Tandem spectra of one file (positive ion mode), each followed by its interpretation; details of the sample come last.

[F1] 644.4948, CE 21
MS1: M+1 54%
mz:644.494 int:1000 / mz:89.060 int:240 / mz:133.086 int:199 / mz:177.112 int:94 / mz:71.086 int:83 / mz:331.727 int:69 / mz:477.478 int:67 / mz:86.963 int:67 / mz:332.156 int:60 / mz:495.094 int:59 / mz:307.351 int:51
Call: Likely CCCCCCCCCCCCOCCOCCOCCOCCOCCOCCOCCOCCOCCOCCO or a close isomer (C32H66O11, [M+NH4]+). tR 268 s.
Candidates for C32H66O11 [M+NH4]+, with the chance of each: CCCCCCCCCCCCOCCOCCOCCOCCOCCOCCOCCOCCOCCOCCO: 0.70; none of these: 0.30
Peak formulas, by exact mass: 644.494 C32H70NO11+ (precursor); 177.112 C8H17O4+; 133.086 C6H13O3+; 89.060 C4H9O2+; 71.086 C5H11+

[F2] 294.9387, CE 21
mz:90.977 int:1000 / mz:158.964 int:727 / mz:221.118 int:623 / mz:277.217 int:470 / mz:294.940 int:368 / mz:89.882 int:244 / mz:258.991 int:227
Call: Probably not a sample metabolite as such: salt cluster ion, C4H4O8Na5+. The spectrum may be mixed. tR 265 s.

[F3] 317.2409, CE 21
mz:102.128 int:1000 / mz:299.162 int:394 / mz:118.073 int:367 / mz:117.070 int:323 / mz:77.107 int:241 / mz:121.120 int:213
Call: Unassigned. tR 268 s.

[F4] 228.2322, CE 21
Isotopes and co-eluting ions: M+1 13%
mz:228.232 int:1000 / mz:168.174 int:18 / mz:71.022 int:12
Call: Composition C14H30NO+; not identified further. This scan alone may not settle the call. tR 267 s.
Peak formulas, by exact mass: 228.232 C14H30NO+ (precursor); 168.174 C11H22N+ (C3H8O lost)

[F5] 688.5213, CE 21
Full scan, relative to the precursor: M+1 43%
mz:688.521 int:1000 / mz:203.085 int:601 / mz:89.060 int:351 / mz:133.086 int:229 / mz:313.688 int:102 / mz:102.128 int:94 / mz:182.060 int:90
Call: C34H74NO12+; most likely C34H70O12 as [M+NH4]+. No structure assigned. This scan alone may not settle the call. tR 266 s.
Candidates for C34H70O12 [M+NH4]+, with the chance of each: CCCCCCCCCCCCOCCOCCOCCOCCOCCOCCOCCOCCOCCOCCOCCO: 0.33; CCCCCCOCCOCCOCCOCCOCCOCCOCCOCCOCCOCCOCCOCCCCCC: 0.03; CCCCCCCOCCOCCOCCOCCOCCOCCOCCOCCOCCOCCOCCOCCCCC: 0.03; none of these: 0.61
Peak formulas, by exact mass: 688.521 C34H74NO12+ (precursor); 203.085 C16H11+; 182.060 C12H8NO+; 133.086 C6H13O3+; 89.060 C4H9O2+

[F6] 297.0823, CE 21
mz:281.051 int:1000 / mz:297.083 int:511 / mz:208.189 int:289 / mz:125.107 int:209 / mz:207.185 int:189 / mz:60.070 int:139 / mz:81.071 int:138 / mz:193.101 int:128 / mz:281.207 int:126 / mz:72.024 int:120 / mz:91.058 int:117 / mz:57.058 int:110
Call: Likely siloxane background ion. This scan alone may not settle the call. The spectrum may be mixed. tR 264 s.

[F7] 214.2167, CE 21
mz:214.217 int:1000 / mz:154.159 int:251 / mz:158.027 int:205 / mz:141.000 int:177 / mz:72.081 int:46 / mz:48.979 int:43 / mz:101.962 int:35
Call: Best ion formula, uncertain: C13H28NO+. tR 266 s.

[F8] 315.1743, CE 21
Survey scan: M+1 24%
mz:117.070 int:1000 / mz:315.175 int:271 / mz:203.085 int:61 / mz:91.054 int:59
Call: Best ion formula, uncertain: C23H23O+. This scan alone may not settle the call. tR 271 s.
Peak formulas, by exact mass: 315.175 C23H23O+ (precursor); 203.085 C16H11+; 117.070 C9H9+; 91.054 C7H7+

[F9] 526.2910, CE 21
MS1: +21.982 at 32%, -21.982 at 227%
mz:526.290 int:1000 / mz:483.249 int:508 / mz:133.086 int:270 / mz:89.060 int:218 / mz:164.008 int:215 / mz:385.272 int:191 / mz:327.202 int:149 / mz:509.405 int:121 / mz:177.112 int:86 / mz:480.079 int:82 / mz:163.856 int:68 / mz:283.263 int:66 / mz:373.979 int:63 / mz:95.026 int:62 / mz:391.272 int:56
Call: Tentatively the lipid PE O-20:3 (C25H46NO7P, [M+Na]+). tR 274 s.
Peak formulas, by exact mass: 526.290 C25H46NNaO7P+ (precursor); 483.249 C23H41NaO7P+ (C2H5N lost); 283.263 C18H35O2+; 164.008 C2H8NNaO4P+

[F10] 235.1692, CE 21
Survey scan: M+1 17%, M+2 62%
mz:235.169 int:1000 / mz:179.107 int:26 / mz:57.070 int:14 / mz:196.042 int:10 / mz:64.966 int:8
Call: C15H23O2+; most likely C15H22O2 as [M+H]+. No structure assigned. tR 273 s.
Candidates for C15H22O2 [M+H]+, with the chance of each: 3,5-Di-tert-butylsalicylaldehyde, CC(C)(C)c1cc(C=O)c(O)c(C(C)(C)C)c1: 0.25; 3,5-Ditert-butyl-4-hydroxybenzaldehyde, CC(C)(C)c1cc(C=O)cc(C(C)(C)C)c1O: 0.11; butan-2-yl 4-tert-butylbenzoate, CCC(C)OC(=O)c1ccc(C(C)(C)C)cc1: 0.04; none of these: 0.60
Peak formulas, by exact mass: 235.169 C15H23O2+ (precursor); 179.107 C11H15O2+ (C4H8 lost); 57.070 C4H9+

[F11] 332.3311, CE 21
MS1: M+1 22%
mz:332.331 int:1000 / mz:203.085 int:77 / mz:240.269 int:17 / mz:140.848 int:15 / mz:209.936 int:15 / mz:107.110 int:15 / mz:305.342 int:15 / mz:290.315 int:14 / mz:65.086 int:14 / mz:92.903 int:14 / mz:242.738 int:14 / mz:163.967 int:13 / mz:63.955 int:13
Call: Best ion formula, uncertain: C23H42N+. tR 266 s.

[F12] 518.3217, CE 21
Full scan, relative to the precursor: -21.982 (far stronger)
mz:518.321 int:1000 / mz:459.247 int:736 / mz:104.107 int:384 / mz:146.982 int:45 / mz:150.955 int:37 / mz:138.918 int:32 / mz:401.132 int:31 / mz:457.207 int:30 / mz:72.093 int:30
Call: Probably LPC 16:0, C24H50NO7P, as [M+Na]+. tR 271 s.
Peak formulas, by exact mass: 518.321 C24H50NNaO7P+ (precursor); 459.247 C21H41NaO7P+ (C3H9N lost); 146.982 C2H5NaO4P+; 104.107 C5H14NO+

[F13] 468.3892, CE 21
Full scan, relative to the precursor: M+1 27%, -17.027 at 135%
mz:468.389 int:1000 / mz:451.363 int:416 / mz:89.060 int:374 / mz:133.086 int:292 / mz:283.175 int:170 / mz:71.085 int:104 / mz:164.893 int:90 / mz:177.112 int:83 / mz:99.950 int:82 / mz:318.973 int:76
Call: [M+NH4]+ of C24H50O7; a weak lead is Hexaethylene glycol monododecyl ether, CCCCCCCCCCCCOCCOCCOCCOCCOCCOCCO or something close to it. tR 268 s.
Candidates for C24H50O7 [M+NH4]+, with the chance of each: Hexaethylene glycol monododecyl ether, CCCCCCCCCCCCOCCOCCOCCOCCOCCOCCO: 0.63; none of these: 0.37
Peak formulas, by exact mass: 468.389 C24H54NO7+ (precursor); 451.363 C24H51O7+ (NH3 lost); 283.175 C12H27O7+; 71.085 C5H11+

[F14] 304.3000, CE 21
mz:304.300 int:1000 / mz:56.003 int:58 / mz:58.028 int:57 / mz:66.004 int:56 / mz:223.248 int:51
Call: Best ion formula, uncertain: C21H38N+. tR 264 s.

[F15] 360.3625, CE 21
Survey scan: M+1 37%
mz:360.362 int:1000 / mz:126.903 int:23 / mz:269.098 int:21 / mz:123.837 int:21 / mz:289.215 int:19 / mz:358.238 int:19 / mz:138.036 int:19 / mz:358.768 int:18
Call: Composition C25H46N+; not identified further. This scan alone may not settle the call. tR 263 s.

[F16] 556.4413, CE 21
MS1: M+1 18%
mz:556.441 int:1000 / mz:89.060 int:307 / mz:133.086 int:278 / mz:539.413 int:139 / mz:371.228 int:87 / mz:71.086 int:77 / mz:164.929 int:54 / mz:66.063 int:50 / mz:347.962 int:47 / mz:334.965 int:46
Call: [M+NH4]+ of C28H58O9; a weak lead is Octaethylene glycol monododecyl ether, CCCCCCCCCCCCOCCOCCOCCOCCOCCOCCOCCOCCO or something close to it. tR 272 s.
Candidates for C28H58O9 [M+NH4]+, with the chance of each: Octaethylene glycol monododecyl ether, CCCCCCCCCCCCOCCOCCOCCOCCOCCOCCOCCOCCO: 0.62; CC(C)CC(C)CC(CC(C)C)OCCOCCOCCOCCOCCOCCOCCOCCO: 0.03; none of these: 0.35
Peak formulas, by exact mass: 556.441 C28H62NO9+ (precursor); 371.228 C16H35O9+; 133.086 C6H13O3+; 89.060 C4H9O2+; 71.086 C5H11+

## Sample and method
Organism: Homo sapiens; human cytomegalovirus
Acquired on: Thermo Orbitrap Exploris 240
Strain: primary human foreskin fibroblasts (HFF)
Method: positive mode, reversed phase C18
Material: cultured primary fibroblast cells
Time: 72 hours post infection
Treatment: HCMV infection with vehicle (water)
Run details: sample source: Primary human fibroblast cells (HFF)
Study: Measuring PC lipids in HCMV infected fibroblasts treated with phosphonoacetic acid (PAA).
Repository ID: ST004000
